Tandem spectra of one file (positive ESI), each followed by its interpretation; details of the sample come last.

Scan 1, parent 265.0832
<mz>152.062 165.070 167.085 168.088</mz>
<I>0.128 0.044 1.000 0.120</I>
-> Tentative formulas, best first: C15H14NaO3+ 0.15. Elutes at 599 s.

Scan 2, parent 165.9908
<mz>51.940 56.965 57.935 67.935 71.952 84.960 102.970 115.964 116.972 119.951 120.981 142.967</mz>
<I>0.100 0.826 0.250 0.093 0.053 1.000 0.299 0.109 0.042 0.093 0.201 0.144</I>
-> Likely inorganic or metal-containing ion. Elutes at 593 s.

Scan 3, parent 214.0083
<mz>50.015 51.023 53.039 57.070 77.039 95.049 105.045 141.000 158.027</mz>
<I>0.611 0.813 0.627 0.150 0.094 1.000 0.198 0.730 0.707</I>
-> Tentative formulas, best first: C9H9ClNOS+ 0.65; C8H9NO2PS+ 0.24. The first would be C9H8ClNOS as [M+H]+. Under C9H9ClNOS+: assigned ions: 95.049 C6H7O+, 77.039 C6H5+, 53.039 C4H5+, 51.023 C4H3+. Elutes at 592 s.

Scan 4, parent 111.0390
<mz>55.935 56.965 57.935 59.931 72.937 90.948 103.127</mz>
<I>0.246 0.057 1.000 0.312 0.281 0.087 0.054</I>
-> Likely inorganic or metal-containing ion. Elutes at 622 s.

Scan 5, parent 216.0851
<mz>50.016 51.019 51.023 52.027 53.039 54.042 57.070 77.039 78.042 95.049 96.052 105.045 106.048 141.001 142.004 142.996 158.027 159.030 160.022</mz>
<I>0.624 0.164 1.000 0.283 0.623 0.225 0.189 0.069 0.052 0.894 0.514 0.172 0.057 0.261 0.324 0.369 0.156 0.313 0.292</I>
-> Tentative formulas, best first: C9H14NO5+ 0.08. Precursor loses C4H8 to 160.022. Fragments with one fitting formula: 105.045 C6H5N2+, 77.039 C6H5+, 57.070 C4H9+, 53.039 C4H5+, 51.023 C4H3+. Elutes at 603 s.

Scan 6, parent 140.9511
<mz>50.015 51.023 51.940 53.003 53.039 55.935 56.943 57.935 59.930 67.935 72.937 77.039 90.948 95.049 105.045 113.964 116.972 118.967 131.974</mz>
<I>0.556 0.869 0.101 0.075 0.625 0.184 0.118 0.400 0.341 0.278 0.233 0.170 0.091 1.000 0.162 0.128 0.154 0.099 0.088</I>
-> Unassigned. Elutes at 605 s.

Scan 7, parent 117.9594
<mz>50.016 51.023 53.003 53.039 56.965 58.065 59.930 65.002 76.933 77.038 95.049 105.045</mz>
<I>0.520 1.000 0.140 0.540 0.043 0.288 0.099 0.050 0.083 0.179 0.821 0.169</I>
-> Not annotated. Elutes at 603 s.

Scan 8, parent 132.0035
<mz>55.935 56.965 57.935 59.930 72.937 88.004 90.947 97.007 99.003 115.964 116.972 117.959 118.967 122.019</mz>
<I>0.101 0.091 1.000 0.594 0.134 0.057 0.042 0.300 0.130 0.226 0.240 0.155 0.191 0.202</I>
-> Likely inorganic or metal-containing ion. Elutes at 596 s.

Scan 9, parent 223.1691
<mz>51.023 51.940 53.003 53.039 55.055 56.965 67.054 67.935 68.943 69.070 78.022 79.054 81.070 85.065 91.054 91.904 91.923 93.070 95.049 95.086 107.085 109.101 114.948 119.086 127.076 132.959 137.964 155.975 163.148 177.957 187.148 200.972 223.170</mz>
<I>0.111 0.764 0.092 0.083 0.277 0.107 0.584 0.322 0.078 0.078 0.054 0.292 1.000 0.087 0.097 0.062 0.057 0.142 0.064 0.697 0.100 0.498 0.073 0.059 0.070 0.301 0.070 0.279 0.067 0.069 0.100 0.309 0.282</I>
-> Ion C14H23O2+, likely [M+H]+ of C14H22O2; structure open. Elutes at 615 s.
Assigned peaks: m/z 51.023 C4H3+; m/z 53.003 C3HO+; m/z 53.039 C4H5+; m/z 55.055 C4H7+; m/z 67.054 C5H7+; m/z 69.070 C5H9+; m/z 79.054 C6H7+; m/z 81.070 C6H9+; m/z 85.065 C5H9O+; m/z 91.054 C7H7+; m/z 93.070 C7H9+; m/z 95.049 C6H7O+; m/z 95.086 C7H11+; m/z 107.085 C8H11+; m/z 109.101 C8H13+; m/z 119.086 C9H11+; m/z 127.076 C7H11O2+; m/z 163.148 C12H19+; m/z 187.148 C14H19+; m/z 223.170 C14H23O2+ precursor

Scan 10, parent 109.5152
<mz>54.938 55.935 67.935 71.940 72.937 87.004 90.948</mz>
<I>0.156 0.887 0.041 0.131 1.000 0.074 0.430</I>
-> Likely inorganic or metal-containing ion. Elutes at 624 s.

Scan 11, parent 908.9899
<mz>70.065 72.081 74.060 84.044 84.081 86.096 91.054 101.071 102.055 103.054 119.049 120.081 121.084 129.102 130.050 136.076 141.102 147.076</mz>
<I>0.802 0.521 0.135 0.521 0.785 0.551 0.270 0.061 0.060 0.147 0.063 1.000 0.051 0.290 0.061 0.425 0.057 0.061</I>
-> Fragments with one fitting formula: 147.076 C5H11N2O3+, 141.102 C7H13N2O+, 130.050 C5H8NO3+, 120.081 C8H10N+, 103.054 C8H7+, 102.055 C4H8NO2+, 101.071 C4H9N2O+, 91.054 C7H7+, 86.096 C5H12N+, 84.081 C5H10N+, 84.044 C4H6NO+, 74.060 C3H8NO+, 72.081 C4H10N+, 70.065 C4H8N+. Elutes at 571 s.

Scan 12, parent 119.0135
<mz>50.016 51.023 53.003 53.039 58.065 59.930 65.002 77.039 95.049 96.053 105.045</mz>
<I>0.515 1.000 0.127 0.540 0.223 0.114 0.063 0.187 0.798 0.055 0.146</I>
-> Fragments with one fitting formula: 53.039 C4H5+. Elutes at 625 s.

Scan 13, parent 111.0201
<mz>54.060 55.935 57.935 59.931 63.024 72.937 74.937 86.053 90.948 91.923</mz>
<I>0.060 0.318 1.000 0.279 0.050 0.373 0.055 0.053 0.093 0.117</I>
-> Likely inorganic or metal-containing ion. Elutes at 606 s.

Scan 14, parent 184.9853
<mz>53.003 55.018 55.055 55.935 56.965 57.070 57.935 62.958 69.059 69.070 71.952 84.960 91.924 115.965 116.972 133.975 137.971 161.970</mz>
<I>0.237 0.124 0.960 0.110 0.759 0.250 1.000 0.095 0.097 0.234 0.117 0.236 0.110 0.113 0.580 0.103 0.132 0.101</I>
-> Likely inorganic or metal-containing ion. Elutes at 580 s.

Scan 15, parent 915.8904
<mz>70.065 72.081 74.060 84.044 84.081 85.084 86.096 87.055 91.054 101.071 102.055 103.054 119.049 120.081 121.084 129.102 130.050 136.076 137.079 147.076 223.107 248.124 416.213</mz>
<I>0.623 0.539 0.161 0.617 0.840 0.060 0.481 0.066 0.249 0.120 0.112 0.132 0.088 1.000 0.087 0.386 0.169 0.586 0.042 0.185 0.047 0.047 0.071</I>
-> Fragments with one fitting formula: 147.076 C5H11N2O3+, 130.050 C5H8NO3+, 120.081 C8H10N+, 103.054 C8H7+, 102.055 C4H8NO2+, 101.071 C4H9N2O+, 91.054 C7H7+, 87.055 C3H7N2O+, 86.096 C5H12N+, 84.081 C5H10N+, 84.044 C4H6NO+, 74.060 C3H8NO+, 72.081 C4H10N+, 70.065 C4H8N+. Elutes at 569 s.

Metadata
Sample origin: Homo sapiens
Mass spectrometer: Q Exactive
Study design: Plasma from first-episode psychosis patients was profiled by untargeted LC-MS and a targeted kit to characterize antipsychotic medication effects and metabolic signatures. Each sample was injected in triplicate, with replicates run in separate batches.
Material: plasma
Clinical group: first episode psychosis
Title: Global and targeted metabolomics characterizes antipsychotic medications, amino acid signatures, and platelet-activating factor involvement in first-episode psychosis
